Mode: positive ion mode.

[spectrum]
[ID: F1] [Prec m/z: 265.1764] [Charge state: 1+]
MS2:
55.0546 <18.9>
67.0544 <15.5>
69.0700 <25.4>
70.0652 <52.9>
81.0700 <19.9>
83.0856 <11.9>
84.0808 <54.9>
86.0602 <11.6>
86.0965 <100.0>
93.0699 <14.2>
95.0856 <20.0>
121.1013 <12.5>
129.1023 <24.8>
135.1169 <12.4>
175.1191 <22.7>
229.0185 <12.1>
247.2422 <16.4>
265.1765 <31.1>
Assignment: Fragments with one fitting formula: 129.1023 C6H13N2O+, 95.0856 C7H11+, 86.0965 C5H12N+, 86.0602 C4H8NO+, 84.0808 C5H10N+, 83.0856 C6H11+, 81.0700 C6H9+, 70.0652 C4H8N+, 69.0700 C5H9+, 67.0544 C5H7+, 55.0546 C4H7+. Possible markers: 86.0965 (leucine or isoleucine immonium), 84.0808 (lysine or pipecolate immonium), 70.0652 (proline immonium). No confident formula. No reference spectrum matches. It comes off at 1.9 min.

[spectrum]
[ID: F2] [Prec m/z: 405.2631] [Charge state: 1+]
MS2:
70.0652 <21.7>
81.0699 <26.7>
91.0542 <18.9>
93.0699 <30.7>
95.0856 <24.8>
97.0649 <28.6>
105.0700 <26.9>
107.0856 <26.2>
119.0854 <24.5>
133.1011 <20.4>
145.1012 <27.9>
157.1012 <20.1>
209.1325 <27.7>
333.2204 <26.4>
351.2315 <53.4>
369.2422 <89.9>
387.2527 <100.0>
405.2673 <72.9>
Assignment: Losses from the precursor: H2O to 387.2527, 2 H2O to 369.2422, 3 H2O to 351.2315. Fragments with one fitting formula: 157.1012 C12H13+, 145.1012 C11H13+, 133.1011 C10H13+, 119.0854 C9H11+, 107.0856 C8H11+, 105.0700 C8H9+, 97.0649 C6H9O+, 95.0856 C7H11+, 93.0699 C7H9+, 91.0542 C7H7+, 81.0699 C6H9+, 70.0652 C4H8N+. Possible markers: 91.0542 (benzyl or tropylium), 70.0652 (proline immonium). No confident formula. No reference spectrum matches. It comes off at 2.7 min.

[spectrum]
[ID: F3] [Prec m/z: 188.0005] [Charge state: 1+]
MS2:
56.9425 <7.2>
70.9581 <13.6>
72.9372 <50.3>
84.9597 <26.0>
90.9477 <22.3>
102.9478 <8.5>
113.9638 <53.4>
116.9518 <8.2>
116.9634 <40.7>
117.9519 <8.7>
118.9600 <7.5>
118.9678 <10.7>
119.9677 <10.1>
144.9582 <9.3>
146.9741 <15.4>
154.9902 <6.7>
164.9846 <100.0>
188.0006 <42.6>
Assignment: Reads as inorganic or metal-containing ion. It comes off at 6.0 min.

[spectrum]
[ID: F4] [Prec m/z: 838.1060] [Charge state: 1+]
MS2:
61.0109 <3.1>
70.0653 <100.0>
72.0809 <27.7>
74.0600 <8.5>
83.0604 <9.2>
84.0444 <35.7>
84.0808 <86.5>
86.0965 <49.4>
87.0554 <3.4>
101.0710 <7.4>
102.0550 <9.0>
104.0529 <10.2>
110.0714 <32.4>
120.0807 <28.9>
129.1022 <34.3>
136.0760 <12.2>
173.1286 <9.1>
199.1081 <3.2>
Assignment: Fragments with one fitting formula: 173.1286 C8H17N2O2+, 136.0760 C8H10NO+, 129.1022 C6H13N2O+, 120.0807 C8H10N+, 110.0714 C5H8N3+, 102.0550 C4H8NO2+, 101.0710 C4H9N2O+, 86.0965 C5H12N+, 84.0808 C5H10N+, 84.0444 C4H6NO+, 83.0604 C4H7N2+, 74.0600 C3H8NO+, 72.0809 C4H10N+, 70.0653 C4H8N+. Possible markers: 120.0807 (phenylalanine immonium), 110.0714 (histidine immonium), 86.0965 (leucine or isoleucine immonium). No confident formula. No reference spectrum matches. It comes off at 6.1 min.

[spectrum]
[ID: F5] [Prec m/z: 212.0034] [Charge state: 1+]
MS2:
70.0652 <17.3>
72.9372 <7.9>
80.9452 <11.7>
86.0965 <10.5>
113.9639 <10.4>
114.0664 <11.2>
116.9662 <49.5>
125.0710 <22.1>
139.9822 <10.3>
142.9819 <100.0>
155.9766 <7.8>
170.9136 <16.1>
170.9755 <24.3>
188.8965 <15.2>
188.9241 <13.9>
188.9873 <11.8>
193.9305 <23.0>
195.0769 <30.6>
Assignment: No confident formula. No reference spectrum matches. It comes off at 6.7 min.

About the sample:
Sample origin: Mus musculus
Instrument: Q Exactive
Treatment: uninfected control
Material: cecum tissue
Method: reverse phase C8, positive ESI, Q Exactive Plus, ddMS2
Health: healthy
Time: 89 days post infection
Dataset: Mice GIMap Large-Intestine Positive
